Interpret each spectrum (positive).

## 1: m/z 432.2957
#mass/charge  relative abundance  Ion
217.1951  100.0  C16H25+
95.0854  55.6  C7H11+
135.1166  55.6  C10H15+
235.2054  47.6  C16H27O+
109.1011  45.6  C8H13+
81.0700  41.8  C6H9+
121.1011  38.7  C9H13+
295.2260  36.4  C18H31O3+
161.1324  31.5  C12H17+
147.1167  30.2  C11H15+
What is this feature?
Likely formula C22H38O7 ([M+NH4]+, ion C22H42NO7+). It comes off at 6.1 min.

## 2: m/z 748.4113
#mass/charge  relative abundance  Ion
89.0597  100.0  C4H9O2+
133.0858  49.8
311.2358  22.4  C22H31O+
85.1012  18.1  C6H13+
71.0857  15.1  C5H11+
87.0440  13.7  C4H7O2+
57.0703  13.2  C4H9+
177.1121  12.3  C8H17O4+
145.1010  11.0  C11H13+
131.0854  10.6  C10H11+
Best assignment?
Tentative composition C31H67NNaO15S+. Another ion of the same compound would help confirm this. It comes off at 6.1 min.

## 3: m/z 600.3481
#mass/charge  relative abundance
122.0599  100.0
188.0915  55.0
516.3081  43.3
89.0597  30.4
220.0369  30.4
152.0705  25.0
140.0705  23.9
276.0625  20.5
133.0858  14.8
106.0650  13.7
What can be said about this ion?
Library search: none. Formula candidates: C29H50N3O10+, score 0.36. Low-mass fragments fit 152.0705 C8H10NO2+, 140.0705 C7H10NO2+, 122.0599 C7H8NO+, 106.0650 C7H8N+, 89.0597 C4H9O2+. It comes off at 6.2 min.

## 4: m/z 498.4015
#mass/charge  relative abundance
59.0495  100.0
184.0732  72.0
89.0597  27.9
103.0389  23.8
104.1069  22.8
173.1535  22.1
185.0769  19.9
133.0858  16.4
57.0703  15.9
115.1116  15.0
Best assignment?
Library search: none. Formula: undetermined. Low-mass fragments fit 173.1535 C10H21O2+, 115.1116 C7H15O+, 104.1069 C5H14NO+, 103.0389 C4H7O3+, 89.0597 C4H9O2+, 59.0495 C3H7O+, 57.0703 C4H9+. It comes off at 6.2 min.

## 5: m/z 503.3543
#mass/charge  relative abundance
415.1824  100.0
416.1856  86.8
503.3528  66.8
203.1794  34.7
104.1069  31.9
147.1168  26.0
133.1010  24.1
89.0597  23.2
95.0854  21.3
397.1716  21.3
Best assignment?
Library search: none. Formula: undetermined. Low-mass fragments fit 147.1168 C11H15+, 104.1069 C5H14NO+, 95.0854 C7H11+, 89.0597 C4H9O2+. It comes off at 6.2 min.

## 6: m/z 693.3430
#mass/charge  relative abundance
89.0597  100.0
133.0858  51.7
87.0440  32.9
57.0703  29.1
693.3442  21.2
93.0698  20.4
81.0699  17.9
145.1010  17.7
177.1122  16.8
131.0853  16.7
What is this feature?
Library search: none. Formula candidates: C31H53N2O15+, score 0.27. Low-mass fragments fit 145.1010 C11H13+, 131.0853 C10H11+, 93.0698 C7H9+, 89.0597 C4H9O2+, 87.0440 C4H7O2+, 81.0699 C6H9+, 57.0703 C4H9+. It comes off at 6.2 min.

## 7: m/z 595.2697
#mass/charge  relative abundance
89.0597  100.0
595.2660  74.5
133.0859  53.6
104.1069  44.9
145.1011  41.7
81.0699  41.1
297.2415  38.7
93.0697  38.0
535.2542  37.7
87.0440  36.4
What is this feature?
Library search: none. Formula candidates: C25H43N2O14+, score 0.63. Under C25H43N2O14+: fragment formulas: 297.2415 C18H33O3+, 145.1011 C11H13+, 104.1069 C5H14NO+, 93.0697 C7H9+, 89.0597 C4H9O2+, 87.0440 C4H7O2+, 81.0699 C6H9+. It comes off at 6.2 min.

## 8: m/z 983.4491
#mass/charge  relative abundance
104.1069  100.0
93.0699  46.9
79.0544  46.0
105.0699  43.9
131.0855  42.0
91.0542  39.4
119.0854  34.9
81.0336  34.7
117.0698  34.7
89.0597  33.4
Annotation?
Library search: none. Formula: undetermined. Low-mass fragments fit 131.0855 C10H11+, 119.0854 C9H11+, 117.0698 C9H9+, 105.0699 C8H9+, 104.1069 C5H14NO+, 93.0699 C7H9+, 91.0542 C7H7+, 89.0597 C4H9O2+, 81.0336 C5H5O+, 79.0544 C6H7+. It comes off at 6.2 min.

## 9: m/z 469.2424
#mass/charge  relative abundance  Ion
353.1571  100.0  C16H26NaO7+
293.1353  40.1  C14H22NaO5+
89.0597  11.4  C4H9O2+
104.1070  10.8
213.1848  10.2  C13H25O2+
233.1146  9.7  C12H18NaO3+
354.1610  8.4
57.0703  6.9  C4H9+
151.1114  5.9  C10H15O+
93.0697  4.8  C7H9+
Annotation?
Likely formula C22H38O9 ([M+Na]+, ion C22H38NaO9+). It comes off at 6.2 min.

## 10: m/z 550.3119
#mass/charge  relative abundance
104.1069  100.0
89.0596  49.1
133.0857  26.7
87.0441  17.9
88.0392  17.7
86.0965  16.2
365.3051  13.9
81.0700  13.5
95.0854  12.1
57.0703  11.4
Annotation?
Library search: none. Formula candidates: C28H44N3O8+, score 0.33; C26H49NO9P+, score 0.16. Low-mass fragments fit 104.1069 C5H14NO+, 95.0854 C7H11+, 89.0596 C4H9O2+, 88.0392 C3H6NO2+, 87.0441 C4H7O2+, 86.0965 C5H12N+, 81.0700 C6H9+, 57.0703 C4H9+. It comes off at 6.2 min.

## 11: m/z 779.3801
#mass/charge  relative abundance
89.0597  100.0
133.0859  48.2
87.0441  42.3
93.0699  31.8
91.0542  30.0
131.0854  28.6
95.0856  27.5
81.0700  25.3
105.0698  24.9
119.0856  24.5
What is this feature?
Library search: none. Formula: undetermined. Low-mass fragments fit 131.0854 C10H11+, 119.0856 C9H11+, 105.0698 C8H9+, 95.0856 C7H11+, 93.0699 C7H9+, 91.0542 C7H7+, 89.0597 C4H9O2+, 87.0441 C4H7O2+, 81.0700 C6H9+. It comes off at 6.3 min.

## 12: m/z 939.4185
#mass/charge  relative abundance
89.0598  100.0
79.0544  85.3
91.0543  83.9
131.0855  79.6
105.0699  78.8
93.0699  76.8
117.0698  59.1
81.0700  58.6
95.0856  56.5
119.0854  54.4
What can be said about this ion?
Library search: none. Formula: undetermined. Low-mass fragments fit 131.0855 C10H11+, 119.0854 C9H11+, 117.0698 C9H9+, 105.0699 C8H9+, 95.0856 C7H11+, 93.0699 C7H9+, 91.0543 C7H7+, 89.0598 C4H9O2+, 81.0700 C6H9+, 79.0544 C6H7+. It comes off at 6.3 min.

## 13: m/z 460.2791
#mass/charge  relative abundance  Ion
417.2376  100.0  C19H39NaO6P+ loss of C2H5N
176.9923  39.3  C3H7NaO5P+
203.1795  21.9  C15H23+
460.2796  13.7  C21H44NNaO6P+ (precursor)
89.0597  11.5
399.2271  10.5  C19H37NaO5P+ loss of C2H7NO
418.2409  8.8
120.9661  7.4
145.9977  7.1  C2H6NNaO3P+
147.1168  6.7  C11H15+
What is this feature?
A weak lead: LPE O-16:1, C21H44NO6P, [M+Na]+. It comes off at 6.3 min.

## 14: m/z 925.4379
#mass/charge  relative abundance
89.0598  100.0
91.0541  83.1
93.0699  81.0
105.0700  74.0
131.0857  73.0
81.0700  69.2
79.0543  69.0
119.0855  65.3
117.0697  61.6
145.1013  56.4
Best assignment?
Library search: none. Formula: undetermined. Low-mass fragments fit 145.1013 C11H13+, 131.0857 C10H11+, 119.0855 C9H11+, 117.0697 C9H9+, 105.0700 C8H9+, 93.0699 C7H9+, 91.0541 C7H7+, 89.0598 C4H9O2+, 81.0700 C6H9+, 79.0543 C6H7+. It comes off at 6.4 min.

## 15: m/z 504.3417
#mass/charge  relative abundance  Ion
104.1069  100.0  C5H14NO+
445.2686  58.0  C21H43NaO6P+ loss of C3H9N
86.0965  22.7  C5H12N+
89.0597  22.6
504.3430  11.7  C24H52NNaO6P+ (precursor)
133.0858  10.4
71.0858  10.3  C5H11+
57.0703  7.9  C4H9+
146.9817  6.6  C2H5NaO4P+
446.2725  6.4
Annotation?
A weak lead: LPC O-16:0, C24H52NO6P, [M+Na]+. It comes off at 6.4 min.

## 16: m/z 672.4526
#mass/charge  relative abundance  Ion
227.2005  100.0  C14H27O2+
103.0388  12.6  C4H7O3+
89.0596  11.9  C4H9O2+
228.2038  7.1
133.0858  6.9
87.0440  4.3  C4H7O2+
57.0703  2.1
71.0857  2.0
131.0701  1.7
177.1120  1.6
Best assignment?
[M+NH4]+ of C32H62O13; probably CCCCCCCCCCCC(=O)OCCOCCOCCOCCOCCOCCOCCOCCOCCOCC(=O)O or a near isomer. It comes off at 6.6 min.
Ranked candidates for C32H62O13 [M+NH4]+: CCCCCCCCCCCC(=O)OCCOCCOCCOCCOCCOCCOCCOCCOCCOCC(=O)O (74%) | other (26%)

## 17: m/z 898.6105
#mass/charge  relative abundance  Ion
89.0597  100.0  C4H9O2+
133.0858  53.8
87.0440  34.4  C4H7O2+
71.0857  28.9  C5H11+
85.1012  16.8  C6H13+
247.2053  16.2  C17H27O+
291.2311  15.5  C19H31O2+
57.0703  12.5  C4H9+
177.1121  12.2  C8H17O4+
121.0647  11.1  C8H9O+
Best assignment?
Tentatively CCCCCCCCCc1ccc(OCCOCCOCCOCCOCCOCCOCCOCCOCCOCCOCCOCCOCCOCCOCCO)cc1 or a related isomer (C45H84O16, [M+NH4]+). It comes off at 6.6 min.
Ranked candidates for C45H84O16 [M+NH4]+: CCCCCCCCCc1ccc(OCCOCCOCCOCCOCCOCCOCCOCCOCCOCCOCCOCCOCCOCCOCCO)cc1 (39%) | CCC(C)CCC(CC)c1ccc(OCCOCCOCCOCCOCCOCCOCCOCCOCCOCCOCCOCCOCCOCCOCCO)cc1 (4%) | other (57%)

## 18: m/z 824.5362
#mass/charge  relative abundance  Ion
103.0389  100.0  C4H7O3+
89.0597  64.4  C4H9O2+
87.0441  52.9  C4H7O2+
133.0859  38.8
71.0858  33.0  C5H11+
85.1012  18.2  C6H13+
291.2311  17.6  C19H31O2+
247.2053  16.8  C17H27O+
57.0703  14.7  C4H9+
131.0703  14.3  C6H11O3+
Which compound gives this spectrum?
Tentatively CCCCCCCCCc1ccc(OCCOCCOCCOCCOCCOCCOCCOCCOCCOCCOCCOCCOCC(=O)O)cc1 (C41H74O15, [M+NH4]+). It comes off at 6.7 min.
Ranked candidates for C41H74O15 [M+NH4]+: CCCCCCCCCc1ccc(OCCOCCOCCOCCOCCOCCOCCOCCOCCOCCOCCOCCOCC(=O)O)cc1 (63%) | CCC(C)CCC(CC)c1ccc(OCCOCCOCCOCCOCCOCCOCCOCCOCCOCCOCCOCCOCC(=O)O)cc1 (6%) | CCCCCCCCc1ccc(OCCOCCOCCOCCOCCOCCOCCOCCOCCOCCOCCOCCOCC(=O)OC)cc1 (3%) | other (28%)

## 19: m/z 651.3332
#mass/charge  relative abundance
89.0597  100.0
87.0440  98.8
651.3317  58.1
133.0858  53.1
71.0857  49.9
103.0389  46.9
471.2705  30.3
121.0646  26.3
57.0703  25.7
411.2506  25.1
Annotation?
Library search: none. Formula candidates: C29H51N2O14+, score 0.27. Neutral losses: C6H12O6 to 471.2705. Low-mass fragments fit 121.0646 C8H9O+, 103.0389 C4H7O3+, 89.0597 C4H9O2+, 87.0440 C4H7O2+, 71.0857 C5H11+, 57.0703 C4H9+. It comes off at 6.7 min.

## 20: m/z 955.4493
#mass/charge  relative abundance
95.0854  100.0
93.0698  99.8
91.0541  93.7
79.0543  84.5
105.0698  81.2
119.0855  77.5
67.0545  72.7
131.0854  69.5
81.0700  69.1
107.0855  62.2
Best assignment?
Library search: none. Formula: undetermined. Low-mass fragments fit 131.0854 C10H11+, 119.0855 C9H11+, 107.0855 C8H11+, 105.0698 C8H9+, 95.0854 C7H11+, 93.0698 C7H9+, 91.0541 C7H7+, 81.0700 C6H9+, 79.0543 C6H7+, 67.0545 C5H7+. It comes off at 6.7 min.

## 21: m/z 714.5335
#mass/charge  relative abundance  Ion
57.0339  100.0  C3H5O+
157.1223  49.4  C9H17O2+
59.0495  32.2  C3H7O+
89.0597  26.7  C4H9O2+
99.0803  22.5  C6H11O+
115.0753  17.3  C6H11O2+
133.0858  13.9
87.0440  13.0  C4H7O2+
81.0699  8.8  C6H9+
117.0909  8.8  C6H13O2+
Annotation?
Likely formula C36H72O12 ([M+NH4]+, ion C36H76NO12+). It comes off at 6.7 min.
Ranked candidates for C36H72O12 [M+NH4]+: C=CCOC(C)COC(C)COC(C)COC(C)COC(C)COC(C)COC(C)COC(C)COC(C)COC(C)COC(C)CO (in silico) (5%) | C=CCOCC(C)OCC(C)OCC(C)OCC(C)OCC(C)OCC(C)OCC(C)OCC(C)OCC(C)OCC(C)OCC(C)O (in silico) (5%) | other (90%)

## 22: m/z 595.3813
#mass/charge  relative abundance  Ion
595.3816  100.0  C31H56NaO9+ (precursor)
89.0597  21.6
133.0858  10.2
87.0441  8.3  C4H7O2+
71.0857  6.1  C5H11+ (*CCCCC)
184.0733  5.0  C9H12O4+•
73.0286  4.9  C3H5O2+
85.1012  4.1  C6H13+ (*CCCCCC)
121.0647  4.0  C8H9O+
177.1124  3.8
Annotation?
Likely CCCCCCCCCc1ccc(OCCOCCOCCOCCOCCOCCOCCOCCO)cc1 (C31H56O9, [M+Na]+). It comes off at 6.7 min.
Ranked candidates for C31H56O9 [M+Na]+: CCCCCCCCCc1ccc(OCCOCCOCCOCCOCCOCCOCCOCCO)cc1 (72%) | other (28%)

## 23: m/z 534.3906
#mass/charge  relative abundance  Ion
104.1069  100.0  C5H14NO+
184.0732  13.1  C5H15NO4P+
86.0964  11.7  C5H12N+
323.2575  8.9  C20H35O3+
534.3950  6.5  C28H57NO6P+ (precursor)
124.9997  6.5  C2H6O4P+
89.0596  4.7
60.0811  4.4  C3H10N+
71.0857  3.0
85.1012  2.3
Identity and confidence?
Likely the lipid LPC O-20:2 (C28H56NO6P, [M+H]+). It comes off at 6.7 min.

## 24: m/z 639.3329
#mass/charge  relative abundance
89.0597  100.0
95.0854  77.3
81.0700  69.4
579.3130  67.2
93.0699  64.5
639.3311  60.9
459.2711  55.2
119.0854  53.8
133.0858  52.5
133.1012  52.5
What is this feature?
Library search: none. Formula candidates: C28H51N2O14+, score 0.22. Neutral losses: C2H4O2 to 579.3130, C6H12O6 to 459.2711. Low-mass fragments fit 119.0854 C9H11+, 95.0854 C7H11+, 93.0699 C7H9+, 89.0597 C4H9O2+, 81.0700 C6H9+. It comes off at 6.7 min.

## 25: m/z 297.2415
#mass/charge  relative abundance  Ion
153.1273  100.0  C10H17O+
69.0701  87.6  C5H9+
95.0855  83.2  C7H11+
81.0700  78.8  C6H9+
279.2313  71.5  C18H31O2+ loss of H2O
135.1167  64.8  C10H15+
67.0545  54.8  C5H7+
83.0856  54.3  C6H11+
93.0698  51.4  C7H9+
109.1012  46.8  C8H13+
What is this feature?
Likely the lipid FA 18:2;O (C18H32O3, [M+H]+). It comes off at 6.7 min.

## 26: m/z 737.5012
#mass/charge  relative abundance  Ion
89.0597  100.0  C4H9O2+
737.5013  71.6  C36H74NaO13+ (precursor)
133.0859  47.1
87.0441  38.2  C4H7O2+
73.0286  30.0  C3H5O2+
71.0858  26.6  C5H11+
85.1012  18.8  C6H13+
121.0647  15.9  C8H9O+
57.0703  14.6  C4H9+
177.1121  13.9  C8H17O4+
Identity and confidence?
Likely formula C36H74O13 ([M+Na]+, ion C36H74NaO13+). Another ion of the same compound would help confirm this. It comes off at 6.8 min.

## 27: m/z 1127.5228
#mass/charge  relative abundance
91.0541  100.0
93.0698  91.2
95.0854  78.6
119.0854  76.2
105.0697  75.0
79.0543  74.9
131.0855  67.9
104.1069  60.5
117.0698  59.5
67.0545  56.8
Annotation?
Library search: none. Formula: undetermined. Low-mass fragments fit 131.0855 C10H11+, 119.0854 C9H11+, 117.0698 C9H9+, 105.0697 C8H9+, 104.1069 C5H14NO+, 95.0854 C7H11+, 93.0698 C7H9+, 91.0541 C7H7+, 79.0543 C6H7+, 67.0545 C5H7+. It comes off at 6.9 min.

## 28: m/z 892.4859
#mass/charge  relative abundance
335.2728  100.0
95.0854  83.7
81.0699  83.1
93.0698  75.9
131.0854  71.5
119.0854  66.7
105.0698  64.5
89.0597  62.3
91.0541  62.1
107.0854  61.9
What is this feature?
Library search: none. Formula: undetermined. Low-mass fragments fit 131.0854 C10H11+, 119.0854 C9H11+, 107.0854 C8H11+, 105.0698 C8H9+, 95.0854 C7H11+, 93.0698 C7H9+, 91.0541 C7H7+, 89.0597 C4H9O2+, 81.0699 C6H9+. It comes off at 6.9 min.

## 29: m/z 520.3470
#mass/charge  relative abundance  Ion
207.1743  100.0  C14H23O+
89.0597  88.7  C4H9O2+
71.0857  72.3  C5H11+
189.1636  64.0  C14H21+
73.0286  48.6  C3H5O2+
85.1012  48.4  C6H13+
133.0858  45.8
133.1011  42.0
57.0703  39.1  C4H9+
95.0854  36.1  C7H11+
Which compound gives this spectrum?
Likely formula C26H46O9 ([M+NH4]+, ion C26H50NO9+). It comes off at 6.9 min.

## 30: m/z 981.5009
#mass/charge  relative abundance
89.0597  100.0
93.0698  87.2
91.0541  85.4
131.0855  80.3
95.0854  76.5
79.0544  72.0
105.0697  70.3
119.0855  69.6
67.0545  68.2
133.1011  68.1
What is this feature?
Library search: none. Formula: undetermined. Low-mass fragments fit 131.0855 C10H11+, 119.0855 C9H11+, 105.0697 C8H9+, 95.0854 C7H11+, 93.0698 C7H9+, 91.0541 C7H7+, 89.0597 C4H9O2+, 79.0544 C6H7+, 67.0545 C5H7+. It comes off at 6.9 min.

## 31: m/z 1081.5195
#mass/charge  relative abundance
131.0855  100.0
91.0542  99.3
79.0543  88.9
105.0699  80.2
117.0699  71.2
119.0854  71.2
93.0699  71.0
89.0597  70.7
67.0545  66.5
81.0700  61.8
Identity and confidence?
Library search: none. Formula: undetermined. Low-mass fragments fit 131.0855 C10H11+, 119.0854 C9H11+, 117.0699 C9H9+, 105.0699 C8H9+, 93.0699 C7H9+, 91.0542 C7H7+, 89.0597 C4H9O2+, 81.0700 C6H9+, 79.0543 C6H7+, 67.0545 C5H7+. It comes off at 6.9 min.

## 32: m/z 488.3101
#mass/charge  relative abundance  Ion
445.2687  100.0  C21H43NaO6P+ loss of C2H5N
176.9922  47.1  C3H7NaO5P+
488.3117  15.3  C23H48NNaO6P+ (precursor)
427.2582  10.2  C21H41NaO5P+ loss of C2H7NO
145.9976  8.7  C2H6NNaO3P+
446.2717  8.7
120.9660  8.1
195.0027  6.8  C3H9NaO6P+
89.0597  2.9
365.3022  2.9
What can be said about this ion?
Likely the lipid LPE O-18:1 (C23H48NO6P, [M+Na]+). It comes off at 6.9 min.

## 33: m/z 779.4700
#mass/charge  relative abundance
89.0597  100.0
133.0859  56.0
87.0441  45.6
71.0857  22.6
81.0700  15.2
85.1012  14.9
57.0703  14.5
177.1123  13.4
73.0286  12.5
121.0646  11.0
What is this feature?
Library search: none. Formula: undetermined. Low-mass fragments fit 121.0646 C8H9O+, 89.0597 C4H9O2+, 87.0441 C4H7O2+, 85.1012 C6H13+, 81.0700 C6H9+, 73.0286 C3H5O2+, 71.0857 C5H11+, 57.0703 C4H9+. It comes off at 6.9 min.

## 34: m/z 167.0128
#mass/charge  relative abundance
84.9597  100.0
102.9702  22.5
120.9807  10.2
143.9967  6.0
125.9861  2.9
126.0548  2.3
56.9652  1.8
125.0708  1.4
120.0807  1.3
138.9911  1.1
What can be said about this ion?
Likely inorganic or metal-containing ion. It comes off at 7.0 min.

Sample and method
Organism: Homo sapiens
Instrument: Q Exactive
Study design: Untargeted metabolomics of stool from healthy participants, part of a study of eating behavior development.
Run details: clinical group: healthy; extract: ethanol-water (9:1); method: C18 RP-UHPLC, Q Exactive, positive mode; material: stool
Dataset: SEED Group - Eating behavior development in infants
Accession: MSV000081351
